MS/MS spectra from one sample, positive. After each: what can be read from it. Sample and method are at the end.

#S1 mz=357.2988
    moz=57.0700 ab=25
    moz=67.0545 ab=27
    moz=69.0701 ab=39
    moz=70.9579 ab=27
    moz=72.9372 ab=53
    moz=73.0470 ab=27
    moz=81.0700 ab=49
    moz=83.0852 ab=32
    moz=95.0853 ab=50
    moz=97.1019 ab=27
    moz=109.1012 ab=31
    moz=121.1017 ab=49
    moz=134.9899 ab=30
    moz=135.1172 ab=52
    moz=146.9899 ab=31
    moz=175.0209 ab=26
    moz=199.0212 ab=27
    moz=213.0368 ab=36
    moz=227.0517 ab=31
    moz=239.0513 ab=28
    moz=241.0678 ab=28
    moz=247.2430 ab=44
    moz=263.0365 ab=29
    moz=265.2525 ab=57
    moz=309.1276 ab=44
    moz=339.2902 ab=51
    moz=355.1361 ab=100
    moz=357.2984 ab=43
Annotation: The ion is C21H41O4+.

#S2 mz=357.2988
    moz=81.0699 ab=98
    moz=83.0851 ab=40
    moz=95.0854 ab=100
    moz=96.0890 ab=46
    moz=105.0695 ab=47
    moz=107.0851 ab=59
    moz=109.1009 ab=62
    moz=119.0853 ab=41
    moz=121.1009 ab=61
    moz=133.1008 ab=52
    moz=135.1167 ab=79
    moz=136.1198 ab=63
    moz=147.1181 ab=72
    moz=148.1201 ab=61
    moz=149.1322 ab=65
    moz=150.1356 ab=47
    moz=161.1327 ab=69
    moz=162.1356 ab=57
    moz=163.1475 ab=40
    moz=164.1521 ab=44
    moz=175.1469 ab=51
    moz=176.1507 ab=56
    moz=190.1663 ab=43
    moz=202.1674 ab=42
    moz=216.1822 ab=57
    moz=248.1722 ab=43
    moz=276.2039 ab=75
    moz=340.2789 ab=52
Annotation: The ion is C21H41O4+.

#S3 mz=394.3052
    moz=57.0337 ab=1
    moz=57.0701 ab=10 ion=C4H9+
    moz=58.0733 ab=3
    moz=67.0547 ab=3
    moz=69.0697 ab=2
    moz=71.0856 ab=7 ion=C5H11+
    moz=72.0889 ab=2
    moz=81.0700 ab=5 ion=C6H9+
    moz=82.0732 ab=1
    moz=83.0853 ab=4
    moz=84.0888 ab=2
    moz=85.1015 ab=4
    moz=86.1043 ab=1
    moz=90.0550 ab=29 ion=C3H8NO2+
    moz=95.0857 ab=7 ion=C7H11+
    moz=96.0890 ab=3
    moz=97.1012 ab=2
    moz=98.9840 ab=13
    moz=109.1013 ab=3
    moz=110.1046 ab=2
    moz=114.0662 ab=4
    moz=123.1166 ab=2
    moz=124.1205 ab=1
    moz=132.0767 ab=100 ion=C4H10N3O2+
    moz=155.0103 ab=45
    moz=156.0139 ab=10
    moz=240.2392 ab=5
    moz=394.3076 ab=52 ion=precursor
Annotation: C22H40N3O3+; most likely C22H39N3O3 as [M+H]+. No structure assigned. A better scan would help confirm this. Estimated probability 0.89.

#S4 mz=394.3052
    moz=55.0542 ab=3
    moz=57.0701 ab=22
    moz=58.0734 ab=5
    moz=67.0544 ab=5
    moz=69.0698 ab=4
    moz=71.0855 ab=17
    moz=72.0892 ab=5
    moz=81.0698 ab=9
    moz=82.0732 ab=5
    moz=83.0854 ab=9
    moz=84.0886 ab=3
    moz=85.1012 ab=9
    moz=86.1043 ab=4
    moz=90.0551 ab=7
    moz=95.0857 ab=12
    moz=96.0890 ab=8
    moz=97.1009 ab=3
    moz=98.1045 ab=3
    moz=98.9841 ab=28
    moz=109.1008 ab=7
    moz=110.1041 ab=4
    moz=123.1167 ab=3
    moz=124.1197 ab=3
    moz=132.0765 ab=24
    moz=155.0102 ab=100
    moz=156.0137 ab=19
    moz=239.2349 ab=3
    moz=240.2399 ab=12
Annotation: The ion is C22H40N3O3+. A better scan would help confirm this. Much of the strong signal is not assigned to this ion.

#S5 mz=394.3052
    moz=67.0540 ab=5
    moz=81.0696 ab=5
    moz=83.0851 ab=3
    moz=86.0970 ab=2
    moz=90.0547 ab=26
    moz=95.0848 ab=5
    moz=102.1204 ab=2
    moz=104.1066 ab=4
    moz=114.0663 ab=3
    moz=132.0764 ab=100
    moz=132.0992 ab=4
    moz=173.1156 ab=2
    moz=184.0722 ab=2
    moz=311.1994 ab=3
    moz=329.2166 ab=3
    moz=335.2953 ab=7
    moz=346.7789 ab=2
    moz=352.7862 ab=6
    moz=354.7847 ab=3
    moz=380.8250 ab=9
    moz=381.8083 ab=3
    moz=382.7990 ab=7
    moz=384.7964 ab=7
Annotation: Tentative formulas, best first: C22H40N3O3+ 0.51. If right, neutral C22H39N3O3, [M+H]+. Under C22H40N3O3+: peaks explained: 132.0764 C4H10N3O2+, 104.1066 C5H14NO+, 95.0848 C7H11+, 90.0547 C3H8NO2+, 81.0696 C6H9+, 67.0540 C5H7+. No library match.

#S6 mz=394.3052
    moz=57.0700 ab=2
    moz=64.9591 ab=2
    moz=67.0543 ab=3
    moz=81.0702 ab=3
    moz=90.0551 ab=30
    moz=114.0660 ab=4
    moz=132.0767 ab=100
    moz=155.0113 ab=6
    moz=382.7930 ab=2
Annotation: Tentative formulas, best first: C22H40N3O3+ 0.90. If right, neutral C22H39N3O3, [M+H]+. Under C22H40N3O3+: peaks explained: 132.0767 C4H10N3O2+, 114.0660 C4H8N3O+, 90.0551 C3H8NO2+. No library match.

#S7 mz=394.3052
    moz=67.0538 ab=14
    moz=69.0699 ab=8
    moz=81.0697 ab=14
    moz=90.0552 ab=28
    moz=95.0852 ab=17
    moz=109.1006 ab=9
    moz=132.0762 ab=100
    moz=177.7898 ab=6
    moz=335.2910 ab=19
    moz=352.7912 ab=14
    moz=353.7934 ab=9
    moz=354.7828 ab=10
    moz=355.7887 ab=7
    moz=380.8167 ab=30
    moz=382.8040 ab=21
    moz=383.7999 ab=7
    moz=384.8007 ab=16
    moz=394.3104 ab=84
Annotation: Low-mass fragments fit 109.1006 C8H13+, 95.0852 C7H11+, 90.0552 C3H8NO2+, 81.0697 C6H9+, 69.0699 C5H9+, 67.0538 C5H7+. Tentative formulas, best first: C22H40N3O3+ 0.33. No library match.

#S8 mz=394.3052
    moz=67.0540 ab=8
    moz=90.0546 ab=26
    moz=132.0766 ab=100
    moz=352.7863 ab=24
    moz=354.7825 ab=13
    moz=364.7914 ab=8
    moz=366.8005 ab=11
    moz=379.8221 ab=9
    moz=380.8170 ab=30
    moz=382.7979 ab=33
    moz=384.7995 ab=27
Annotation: The ion is C22H40N3O3+. A better scan would help confirm this.

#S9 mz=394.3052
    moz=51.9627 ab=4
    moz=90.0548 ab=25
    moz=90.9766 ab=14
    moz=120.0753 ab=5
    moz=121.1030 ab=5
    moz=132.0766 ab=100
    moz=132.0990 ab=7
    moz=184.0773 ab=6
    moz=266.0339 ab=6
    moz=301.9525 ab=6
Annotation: Low-mass fragments fit 90.0548 C3H8NO2+. Tentative formulas, best first: C22H40N3O3+ 0.21. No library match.

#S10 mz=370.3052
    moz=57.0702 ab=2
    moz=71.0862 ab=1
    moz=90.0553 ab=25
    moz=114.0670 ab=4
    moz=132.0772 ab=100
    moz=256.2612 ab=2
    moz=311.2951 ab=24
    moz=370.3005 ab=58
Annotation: Tentative formulas, best first: C20H40N3O3+ 0.76. If right, neutral C20H39N3O3, [M+H]+. Under C20H40N3O3+: main product ions: 132.0772 C4H10N3O2+, 90.0553 C3H8NO2+. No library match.

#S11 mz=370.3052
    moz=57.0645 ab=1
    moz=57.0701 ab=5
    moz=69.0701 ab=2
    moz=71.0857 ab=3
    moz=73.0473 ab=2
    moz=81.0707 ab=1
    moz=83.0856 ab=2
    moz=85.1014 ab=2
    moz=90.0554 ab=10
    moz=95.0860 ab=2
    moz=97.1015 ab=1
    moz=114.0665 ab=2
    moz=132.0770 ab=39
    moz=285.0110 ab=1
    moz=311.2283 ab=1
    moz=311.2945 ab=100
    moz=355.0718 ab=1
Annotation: The ion is C20H40N3O3+. A better scan would help confirm this.

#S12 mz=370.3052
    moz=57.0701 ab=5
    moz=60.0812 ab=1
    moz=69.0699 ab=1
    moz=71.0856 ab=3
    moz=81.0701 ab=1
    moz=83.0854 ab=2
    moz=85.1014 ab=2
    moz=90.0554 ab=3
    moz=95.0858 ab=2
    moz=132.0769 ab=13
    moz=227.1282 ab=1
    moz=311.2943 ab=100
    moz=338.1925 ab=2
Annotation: The ion is C20H40N3O3+. A better scan would help confirm this.

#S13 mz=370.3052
    moz=57.0700 ab=4 ion=C4H9+
    moz=60.0808 ab=1
    moz=69.0696 ab=1
    moz=71.0854 ab=3
    moz=81.0695 ab=1
    moz=83.0853 ab=1
    moz=85.1008 ab=2
    moz=90.0548 ab=26 ion=C3H8NO2+
    moz=95.0856 ab=2
    moz=97.1009 ab=1
    moz=114.0657 ab=4
    moz=132.0763 ab=100 ion=C4H10N3O2+
    moz=132.1125 ab=1
    moz=256.2613 ab=1
    moz=311.2930 ab=99
    moz=370.3009 ab=40
Annotation: C20H40N3O3+; most likely C20H39N3O3 as [M+H]+. No structure assigned. A better scan would help confirm this. Estimated probability 0.92.

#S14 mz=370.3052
    moz=57.0698 ab=2
    moz=71.0853 ab=2
    moz=83.0862 ab=1
    moz=85.1016 ab=1
    moz=90.0547 ab=27 ion=C3H8NO2+
    moz=95.0857 ab=1
    moz=114.0661 ab=4 ion=C4H8N3O+
    moz=132.0762 ab=100 ion=C4H10N3O2+
    moz=256.2604 ab=1
    moz=311.2928 ab=52
    moz=311.3696 ab=1
    moz=352.7738 ab=1
    moz=356.7723 ab=1
Annotation: C20H40N3O3+; most likely C20H39N3O3 as [M+H]+. No structure assigned. Likely class: Carboxylic acids and derivatives. A better scan would help confirm this. Estimated probability 0.92.

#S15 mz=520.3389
    moz=60.0809 ab=8 ion=C3H10N+
    moz=86.0962 ab=20 ion=C5H12N+
    moz=104.1067 ab=88 ion=C5H14NO+
    moz=124.9993 ab=7
    moz=166.0620 ab=2
    moz=184.0728 ab=100
    moz=336.7757 ab=3
    moz=348.7738 ab=2
    moz=354.7852 ab=3
    moz=364.8043 ab=3
    moz=366.7869 ab=3
    moz=368.7968 ab=3
    moz=378.8062 ab=2
    moz=379.7909 ab=7
    moz=380.8371 ab=2
    moz=381.8175 ab=3
    moz=382.8146 ab=11
    moz=383.7993 ab=2
    moz=384.7950 ab=4
    moz=396.8132 ab=8
    moz=397.8013 ab=13
    moz=412.8289 ab=2
    moz=423.8659 ab=18
    moz=424.7280 ab=2
    moz=424.8611 ab=51
    moz=425.8380 ab=2
    moz=502.3335 ab=7
    moz=520.3387 ab=21 ion=precursor
Annotation: The ion is C24H52NNaO7P+. A better scan would help confirm this. Estimated probability 0.98.

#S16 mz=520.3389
    moz=60.0806 ab=6 ion=C3H10N+
    moz=71.0727 ab=2
    moz=81.0691 ab=2
    moz=86.0962 ab=20 ion=C5H12N+
    moz=87.0997 ab=2
    moz=104.1066 ab=100 ion=C5H14NO+
    moz=105.1101 ab=11
    moz=106.1115 ab=3
    moz=124.9986 ab=6
    moz=146.9818 ab=6 ion=C2H5NaO4P+
    moz=176.0820 ab=7
    moz=184.0727 ab=71
    moz=196.0704 ab=8
    moz=222.0865 ab=13 ion=C6H18NNaO4P+
    moz=240.0968 ab=7
    moz=258.1085 ab=9
    moz=315.2798 ab=3
    moz=379.7928 ab=2
    moz=380.8350 ab=3
    moz=382.8170 ab=5
    moz=396.8173 ab=4
    moz=397.7925 ab=5
    moz=423.8659 ab=9
    moz=424.8611 ab=26
    moz=460.2515 ab=4
    moz=461.2530 ab=25
    moz=502.3255 ab=11 ion=C24H50NNaO6P+ (loss of H2O)
    moz=520.3333 ab=36 ion=precursor
Annotation: C24H52NNaO7P+; most likely C24H52NO7P as [M+Na]+. No structure assigned. A better scan would help confirm this. Estimated probability 0.90.
Possible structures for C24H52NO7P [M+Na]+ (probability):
1-O-(1-hydroxyhexadecyl)-glycero-3-phosphocholine, CCCCCCCCCCCCCCCC(O)OCC(O)COP(=O)([O-])OCC[N+](C)(C)C (0.15)
CCCCCCCCCCCCCCCCOOCC(O)COP(=O)([O-])OCC[N+](C)(C)C (0.04)
none of these (0.81)

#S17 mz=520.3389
    moz=57.0703 ab=2
    moz=60.0811 ab=4 ion=C3H10N+
    moz=71.0732 ab=2
    moz=71.0856 ab=1
    moz=81.0703 ab=1
    moz=85.1010 ab=1
    moz=86.0967 ab=20 ion=C5H12N+
    moz=87.1004 ab=3
    moz=104.1073 ab=100 ion=C5H14NO+
    moz=105.1110 ab=24
    moz=106.1125 ab=6
    moz=125.0002 ab=3
    moz=146.9821 ab=11 ion=C2H5NaO4P+
    moz=147.9858 ab=2
    moz=148.9871 ab=2
    moz=184.0738 ab=38
    moz=313.2727 ab=2
    moz=314.2763 ab=2
    moz=315.2817 ab=5
    moz=460.2538 ab=11
    moz=461.2560 ab=49
    moz=502.3286 ab=3
    moz=520.3336 ab=28 ion=precursor
Annotation: C24H52NNaO7P+; most likely C24H52NO7P as [M+Na]+. No structure assigned. Likely class: Glycerophospholipids. Estimated probability 0.94.
Possible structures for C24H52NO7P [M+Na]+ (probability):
1-O-(1-hydroxyhexadecyl)-glycero-3-phosphocholine, CCCCCCCCCCCCCCCC(O)OCC(O)COP(=O)([O-])OCC[N+](C)(C)C (0.17)
CCCCCCCCCCCCCCCCOOCC(O)COP(=O)([O-])OCC[N+](C)(C)C (0.05)
none of these (0.78)

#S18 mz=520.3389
    moz=59.9692 ab=2
    moz=60.0812 ab=6 ion=C3H10N+
    moz=86.0967 ab=22 ion=C5H12N+
    moz=104.1072 ab=84 ion=C5H14NO+
    moz=125.0002 ab=8
    moz=133.8929 ab=2
    moz=163.8418 ab=3
    moz=184.0358 ab=3
    moz=184.0738 ab=100
    moz=353.7871 ab=3
    moz=354.7865 ab=8
    moz=368.8012 ab=5
    moz=381.8141 ab=7
    moz=382.8247 ab=17
    moz=383.7984 ab=5
    moz=384.7953 ab=5
    moz=396.8195 ab=10
    moz=397.8035 ab=19
    moz=410.8495 ab=4
    moz=423.8665 ab=16
    moz=424.8636 ab=54
    moz=425.8398 ab=3
    moz=502.3329 ab=4
    moz=520.3403 ab=17 ion=precursor
Annotation: The ion is C24H52NNaO7P+. A better scan would help confirm this. Estimated probability 0.98.

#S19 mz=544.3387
    moz=60.0810 ab=8 ion=C3H10N+
    moz=67.0542 ab=4 ion=C5H7+
    moz=79.0541 ab=3
    moz=81.0697 ab=3
    moz=86.0964 ab=28 ion=C5H12N+
    moz=91.0544 ab=6 ion=C7H7+
    moz=93.0696 ab=4
    moz=95.0849 ab=3
    moz=98.0598 ab=6 ion=C5H8NO+
    moz=104.1069 ab=88 ion=C5H14NO+
    moz=105.0695 ab=4
    moz=108.0439 ab=4
    moz=119.0850 ab=4 ion=C9H11+
    moz=124.9993 ab=10 ion=C2H6O4P+
    moz=133.0389 ab=4
    moz=146.9814 ab=4
    moz=176.0816 ab=39
    moz=184.0732 ab=100 ion=C5H15NO4P+
    moz=194.0924 ab=6
    moz=196.0716 ab=36
    moz=198.0867 ab=3
    moz=204.0782 ab=6 ion=C8H15NO3P+
    moz=210.0870 ab=5
    moz=222.0869 ab=57
    moz=240.0972 ab=31
    moz=258.1084 ab=45
    moz=526.3270 ab=19 ion=C28H49NO6P+ (loss of H2O)
    moz=544.3386 ab=46 ion=precursor
Annotation: Tentatively the lipid LPC 20:4 (C28H50NO7P, [M+H]+). Estimated probability 0.66.
